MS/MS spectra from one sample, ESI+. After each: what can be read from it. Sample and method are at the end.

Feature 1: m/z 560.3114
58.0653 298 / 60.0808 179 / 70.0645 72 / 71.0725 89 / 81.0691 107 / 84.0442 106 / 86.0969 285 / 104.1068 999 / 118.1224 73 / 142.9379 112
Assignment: Probably LPC 18:1, C26H52NO7P, as [M+K]+. This scan alone may not settle the call. Estimated probability 0.83. Retention time: 570 s.
Assigned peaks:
  m/z 58.0653 C3H8N+
  m/z 60.0808 C3H10N+
  m/z 70.0645 C4H8N+
  m/z 81.0691 C6H9+
  m/z 84.0442 C4H6NO+
  m/z 86.0969 C5H12N+
  m/z 104.1068 C5H14NO+
  m/z 118.1224 C6H16NO+

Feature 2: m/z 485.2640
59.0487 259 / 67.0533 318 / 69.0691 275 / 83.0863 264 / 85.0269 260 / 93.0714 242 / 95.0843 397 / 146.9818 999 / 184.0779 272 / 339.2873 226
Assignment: Tentative composition C23H43NaO7P+. Estimated probability 0.58. Retention time: 571 s.
Assigned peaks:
  m/z 59.0487 C3H7O+
  m/z 67.0533 C5H7+
  m/z 69.0691 C5H9+
  m/z 83.0863 C6H11+
  m/z 85.0269 C2H6NaO2+
  m/z 146.9818 C2H5NaO4P+
  m/z 339.2873 C19H40NaO3+ loss of C4H3O4P

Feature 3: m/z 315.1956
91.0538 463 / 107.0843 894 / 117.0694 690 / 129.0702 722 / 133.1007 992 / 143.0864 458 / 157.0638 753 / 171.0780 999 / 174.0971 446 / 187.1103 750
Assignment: Ion formula C20H27O3+; adduct and structure open. Retention time: 578 s.

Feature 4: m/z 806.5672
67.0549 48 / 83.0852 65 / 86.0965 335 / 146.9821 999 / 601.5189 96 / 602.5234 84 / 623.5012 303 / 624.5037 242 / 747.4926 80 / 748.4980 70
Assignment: Ion C44H82NNaO8P+, likely [M+Na]+ of C44H82NO8P; structure open. Estimated probability 0.80. Retention time: 576 s.
Assigned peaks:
  m/z 67.0549 C5H7+
  m/z 83.0852 C6H11+
  m/z 86.0965 C5H12N+
  m/z 146.9821 C2H5NaO4P+
  m/z 601.5189 C39H69O4+
  m/z 747.4926 C41H73NaO8P+ loss of C3H9N

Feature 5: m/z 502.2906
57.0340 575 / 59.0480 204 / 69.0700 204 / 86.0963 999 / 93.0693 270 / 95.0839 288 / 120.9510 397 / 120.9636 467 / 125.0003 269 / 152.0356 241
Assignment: Tentatively the lipid LPE 18:1 (C23H46NO7P, [M+Na]+). This scan alone may not settle the call. Estimated probability 0.68. Retention time: 569 s.
Assigned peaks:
  m/z 57.0340 C3H5O+
  m/z 69.0700 C5H9+
  m/z 86.0963 C5H12N+
  m/z 93.0693 C7H9+

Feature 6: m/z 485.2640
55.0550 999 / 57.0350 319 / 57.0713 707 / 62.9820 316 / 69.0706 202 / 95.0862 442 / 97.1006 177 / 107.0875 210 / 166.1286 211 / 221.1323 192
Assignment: Tentative composition C23H43NaO7P+. This ion alone may not settle the call. Retention time: 573 s.

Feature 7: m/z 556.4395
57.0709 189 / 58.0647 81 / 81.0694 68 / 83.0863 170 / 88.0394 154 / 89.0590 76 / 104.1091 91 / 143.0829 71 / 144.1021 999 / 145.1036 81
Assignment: Tentative composition C32H62NO4S+. Estimated probability 0.60. Retention time: 577 s.
Assigned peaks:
  m/z 57.0709 C4H9+
  m/z 58.0647 C3H8N+
  m/z 81.0694 C6H9+
  m/z 83.0863 C6H11+
  m/z 88.0394 C3H6NO2+
  m/z 144.1021 C7H14NO2+

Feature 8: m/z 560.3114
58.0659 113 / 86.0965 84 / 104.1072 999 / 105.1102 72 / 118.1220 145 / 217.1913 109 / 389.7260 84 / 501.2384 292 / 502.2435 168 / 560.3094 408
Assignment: Tentatively the lipid LPC 18:1 (C26H52NO7P, [M+K]+). Estimated probability 0.58. Retention time: 572 s.
Assigned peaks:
  m/z 58.0659 C3H8N+
  m/z 86.0965 C5H12N+
  m/z 104.1072 C5H14NO+
  m/z 118.1220 C6H16NO+
  m/z 501.2384 C23H43KO7P+ loss of C3H9N
  m/z 560.3094 precursor

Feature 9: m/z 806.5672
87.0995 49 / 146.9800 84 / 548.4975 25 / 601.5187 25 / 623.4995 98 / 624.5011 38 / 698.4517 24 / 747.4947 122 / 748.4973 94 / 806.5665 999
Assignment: Probably PC 36:3, C44H82NO8P, as [M+Na]+. Retention time: 569 s.

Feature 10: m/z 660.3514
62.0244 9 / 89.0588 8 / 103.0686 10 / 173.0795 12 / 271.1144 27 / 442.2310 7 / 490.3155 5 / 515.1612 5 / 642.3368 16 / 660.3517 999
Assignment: Tentative composition C37H51NNaO8+. Estimated probability 0.68. Retention time: 573 s.
Assigned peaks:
  m/z 62.0244 CH4NO2+
  m/z 271.1144 C11H20NaO6+
  m/z 442.2310 C24H35NaO6+•
  m/z 660.3517 precursor
Candidates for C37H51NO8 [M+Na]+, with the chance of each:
  Voluhemin A, CC(C)=CC1OC2C(OC3CCC4(C)C(O)(CCC5CC6(O)c7c(CC8OC8(C)C)cccc7NC6(O)C54C)C34OC24)C(C)(C)O1, p=0.14
  other, p=0.86

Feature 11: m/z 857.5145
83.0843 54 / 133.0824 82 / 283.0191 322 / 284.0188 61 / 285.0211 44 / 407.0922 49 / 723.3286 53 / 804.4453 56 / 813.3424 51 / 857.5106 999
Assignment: Probably PI 34:2, C43H79O13P, as [M+Na]+. Estimated probability 0.80. Retention time: 577 s.
Assigned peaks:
  m/z 283.0191 C6H13NaO9P+
  m/z 857.5106 precursor

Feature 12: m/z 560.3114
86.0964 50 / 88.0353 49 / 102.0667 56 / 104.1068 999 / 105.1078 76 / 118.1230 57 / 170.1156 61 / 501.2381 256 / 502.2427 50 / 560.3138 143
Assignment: Probably LPC 18:1, C26H52NO7P, as [M+K]+. Estimated probability 0.90. Retention time: 575 s.
Assigned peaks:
  m/z 86.0964 C5H12N+
  m/z 104.1068 C5H14NO+
  m/z 118.1230 C6H16NO+
  m/z 501.2381 C23H43KO7P+ loss of C3H9N
  m/z 560.3138 precursor

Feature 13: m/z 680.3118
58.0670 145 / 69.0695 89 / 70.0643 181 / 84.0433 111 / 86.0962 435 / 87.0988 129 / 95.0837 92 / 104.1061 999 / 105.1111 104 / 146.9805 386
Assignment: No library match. Formula: undetermined. Fragments with one fitting formula: 86.0962 C5H12N+, 69.0695 C5H9+. Retention time: 571 s.

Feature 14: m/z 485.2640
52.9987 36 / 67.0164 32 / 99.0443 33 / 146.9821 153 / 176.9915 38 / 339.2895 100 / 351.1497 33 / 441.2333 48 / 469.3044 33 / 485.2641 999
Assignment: Tentatively the lipid LPA 20:2 (C23H43O7P, [M+Na]+). Estimated probability 0.62. Retention time: 573 s.
Assigned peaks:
  m/z 67.0164 C2H4NaO+
  m/z 99.0443 C5H7O2+
  m/z 146.9821 C2H5NaO4P+
  m/z 176.9915 C3H7NaO5P+
  m/z 339.2895 C21H39O3+ loss of C2H4NaO4P
  m/z 485.2641 precursor

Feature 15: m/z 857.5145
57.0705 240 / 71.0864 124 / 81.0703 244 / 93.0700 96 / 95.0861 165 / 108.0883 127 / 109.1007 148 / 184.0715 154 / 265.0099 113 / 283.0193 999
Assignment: Tentative composition C43H79NaO13P+. Estimated probability 0.67. Retention time: 576 s.
Assigned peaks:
  m/z 57.0705 C4H9+
  m/z 71.0864 C5H11+
  m/z 81.0703 C6H9+
  m/z 93.0700 C7H9+
  m/z 95.0861 C7H11+
  m/z 109.1007 C8H13+
  m/z 283.0193 C6H13NaO9P+

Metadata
Sample origin: Tolypocladium inflatum
Instrument: 6545 Q-TOF LC/MS
Preparation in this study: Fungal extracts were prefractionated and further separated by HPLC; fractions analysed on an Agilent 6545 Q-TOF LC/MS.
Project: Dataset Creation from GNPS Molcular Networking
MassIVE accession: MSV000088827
